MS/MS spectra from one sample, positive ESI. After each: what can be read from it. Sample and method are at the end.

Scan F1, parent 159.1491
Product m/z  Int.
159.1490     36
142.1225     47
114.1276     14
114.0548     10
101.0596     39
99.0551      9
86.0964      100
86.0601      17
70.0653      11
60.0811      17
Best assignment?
[M+H]+ of C8H18N2O, probably C3:0 Cadaverine, CCC(=O)NCCCCCN. (p = 0.86). Elutes at 22 s.
Peak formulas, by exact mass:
- 60.0811 C3H10N+ loss of C5H9NO
- 70.0653 C4H8N+ loss of C4H11NO
- 86.0601 C4H8NO+ loss of C4H11N
- 86.0964 C5H12N+ loss of C3H7NO
- 114.1276 C7H16N+ loss of CH3NO
- 142.1225 C8H16NO+ loss of NH3
- 159.1490 precursor
Structure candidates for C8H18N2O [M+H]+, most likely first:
- C3:0 Cadaverine, CCC(=O)NCCCCCN: 0.86
- other: 0.14

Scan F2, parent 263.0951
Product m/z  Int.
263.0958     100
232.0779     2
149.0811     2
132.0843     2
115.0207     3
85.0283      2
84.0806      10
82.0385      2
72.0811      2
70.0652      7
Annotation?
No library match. Candidate ion formulas, none certain: C12H15N4OS+ (score 0.11, explains 75%). Fragments with one fitting formula: 85.0283 C4H5O2+, 84.0806 C5H10N+, 72.0811 C4H10N+, 70.0652 C4H8N+. Elutes at 31 s.

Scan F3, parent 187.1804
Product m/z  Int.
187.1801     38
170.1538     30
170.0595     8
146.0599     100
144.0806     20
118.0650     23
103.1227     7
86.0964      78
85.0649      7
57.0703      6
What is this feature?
Ion C10H23N2O+, likely [M+H]+ of C10H22N2O; structure open. Elutes at 58 s.

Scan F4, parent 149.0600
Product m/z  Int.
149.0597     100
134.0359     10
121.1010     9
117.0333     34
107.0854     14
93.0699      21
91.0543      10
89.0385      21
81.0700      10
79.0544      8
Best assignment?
Ion formula C9H9O2+; adduct and structure open. A better scan would help confirm this. (p = 0.91). Elutes at 228 s.
Peak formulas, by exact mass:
- 79.0544 C6H7+ loss of C3H2O2
- 89.0385 C7H5+ loss of C2H4O2
- 91.0543 C7H7+ loss of C2H2O2
- 93.0699 C7H9+ loss of C2O2
- 117.0333 C8H5O+ loss of CH4O
- 134.0359 C8H6O2+•
- 149.0597 precursor

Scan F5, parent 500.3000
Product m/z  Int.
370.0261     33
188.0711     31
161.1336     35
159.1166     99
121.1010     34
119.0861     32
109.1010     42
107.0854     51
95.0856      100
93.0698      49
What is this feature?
Ion formula probably C29H42NO6+. (p = 0.82). Elutes at 282 s.
Peak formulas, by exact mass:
- 93.0698 C7H9+
- 95.0856 C7H11+
- 107.0854 C8H11+
- 109.1010 C8H13+
- 119.0861 C9H11+
- 121.1010 C9H13+
- 159.1166 C12H15+
- 188.0711 C11H10NO2+

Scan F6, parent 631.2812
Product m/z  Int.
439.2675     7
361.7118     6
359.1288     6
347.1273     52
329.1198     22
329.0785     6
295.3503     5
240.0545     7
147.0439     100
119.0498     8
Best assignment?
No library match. Candidate ion formulas, none certain: C27H43N4O13+ (score 0.29, explains 84%). Elutes at 306 s.

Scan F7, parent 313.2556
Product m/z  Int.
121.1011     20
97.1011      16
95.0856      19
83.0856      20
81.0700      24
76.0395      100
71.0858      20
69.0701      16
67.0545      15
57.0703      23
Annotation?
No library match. No confident formula. Fragments with one fitting formula: 97.1011 C7H13+, 95.0856 C7H11+, 83.0856 C6H11+, 81.0700 C6H9+, 76.0395 C2H6NO2+, 71.0858 C5H11+, 69.0701 C5H9+, 67.0545 C5H7+, 57.0703 C4H9+. Elutes at 392 s.

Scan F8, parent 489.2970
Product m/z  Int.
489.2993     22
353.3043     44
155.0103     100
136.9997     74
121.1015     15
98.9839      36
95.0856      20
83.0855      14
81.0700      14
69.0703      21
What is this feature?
Ion formula probably C30H42NaO4+. Another ion of the same compound would help confirm this. (p = 0.90). Elutes at 429 s.
Peak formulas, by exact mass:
- 69.0703 C5H9+
- 81.0700 C6H9+
- 83.0855 C6H11+
- 95.0856 C7H11+
- 121.1015 C9H13+
- 489.2993 precursor

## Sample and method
Organism: Mus musculus
Instrument: Q Exactive
Sample: treatment: BBS (control); strain: C57BL/6N; latitude and longitude as deposited: 42.06 N, 87.67 W; sleep: sleep deprivation; material: stool; time: post stress; method: C18 reverse phase, positive mode, Q Exactive; extract: methanol-water (1:1)
Dataset: ONR Primary - Stool
Tags: sleep, GNPS, ONR, Stool, Metabolomics
